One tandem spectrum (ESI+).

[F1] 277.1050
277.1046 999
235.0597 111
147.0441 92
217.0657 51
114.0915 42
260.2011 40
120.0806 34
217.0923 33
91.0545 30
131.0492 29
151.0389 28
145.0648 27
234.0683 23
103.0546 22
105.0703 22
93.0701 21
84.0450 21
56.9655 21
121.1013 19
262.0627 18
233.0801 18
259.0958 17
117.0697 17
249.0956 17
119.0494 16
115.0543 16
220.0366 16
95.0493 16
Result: Neutral losses: C3H6 to 235.0597. By mass alone: 121.1013 C9H13+, 120.0806 C8H10N+, 117.0697 C9H9+, 115.0543 C9H7+, 114.0915 C6H12NO+, 105.0703 C8H9+, 103.0546 C8H7+, 95.0493 C6H7O+, 93.0701 C7H9+, 91.0545 C7H7+, 84.0450 C4H6NO+. The spectrum may be mixed. RT = 5.5 min CE 40.

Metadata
Sample origin: Triticum aestivum
MS platform: Thermo Q Exactive HF-X Orbitrap
Material: grain
Method: positive polarity, C18
Strain: Zhengmai 7698
Extract: 80% methanol
This injection: sample source: wheat grains; chromatography: Reversed phase; Thermo Hypersil GOLD C18 (100 x 2.1mm, 1.9um)
Dataset: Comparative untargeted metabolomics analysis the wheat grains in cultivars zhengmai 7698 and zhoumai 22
